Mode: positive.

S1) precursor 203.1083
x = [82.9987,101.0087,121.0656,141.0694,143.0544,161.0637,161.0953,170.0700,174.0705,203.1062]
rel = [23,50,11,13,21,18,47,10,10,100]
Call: Composition C13H15O2+; not identified further. A better scan would help confirm this. tR 1.0 min.

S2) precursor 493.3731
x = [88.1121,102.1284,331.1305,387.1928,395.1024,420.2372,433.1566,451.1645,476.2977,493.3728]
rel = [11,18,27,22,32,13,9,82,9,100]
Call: Ion formula probably C30H51O5+. The selected precursor is its M+2 isotope peak. tR 0.9 min.

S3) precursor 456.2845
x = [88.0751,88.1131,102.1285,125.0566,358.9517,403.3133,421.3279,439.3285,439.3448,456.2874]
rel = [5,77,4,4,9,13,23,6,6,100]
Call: Fragments with one fitting formula: 102.1285 C6H16N+, 88.1131 C5H14N+, 88.0751 C4H10NO+. tR 0.9 min.

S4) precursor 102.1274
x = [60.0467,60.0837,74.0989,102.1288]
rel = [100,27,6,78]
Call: Ion formula probably C6H16N+. Some main peaks are unassigned, so the spectrum may be mixed. tR 1.0 min.

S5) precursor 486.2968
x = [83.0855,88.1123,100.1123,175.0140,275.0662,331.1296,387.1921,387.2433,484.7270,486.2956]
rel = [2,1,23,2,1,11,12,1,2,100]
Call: Fragments with one fitting formula: 100.1123 C6H14N+, 83.0855 C6H11+. Formula candidates: C25H45NO6P+, score 0.41. tR 0.8 min.

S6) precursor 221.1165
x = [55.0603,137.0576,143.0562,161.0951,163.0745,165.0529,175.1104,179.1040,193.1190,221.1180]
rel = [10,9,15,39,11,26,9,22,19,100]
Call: Composition C13H17O3+; not identified further. A better scan would help confirm this. tR 0.9 min.

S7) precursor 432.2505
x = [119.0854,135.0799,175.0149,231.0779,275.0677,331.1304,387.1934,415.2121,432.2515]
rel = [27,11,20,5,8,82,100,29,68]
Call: Neutral losses: C2H7N to 387.1934. Formula candidates: C21H39NO6P+, score 0.26; C23H34N3O5+, score 0.16. tR 0.8 min.

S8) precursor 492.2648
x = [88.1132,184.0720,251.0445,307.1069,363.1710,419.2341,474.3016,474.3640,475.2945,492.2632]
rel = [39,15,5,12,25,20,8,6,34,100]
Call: Fragments with one fitting formula: 88.1132 C5H14N+. tR 1.0 min.

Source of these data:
Organism or sample type: Homo sapiens
Preparation in this study: Serum lipid extraction.
This injection: clinical group: benign multiple sclerosis; method: LC-QTOF positive mode; material: serum
Title: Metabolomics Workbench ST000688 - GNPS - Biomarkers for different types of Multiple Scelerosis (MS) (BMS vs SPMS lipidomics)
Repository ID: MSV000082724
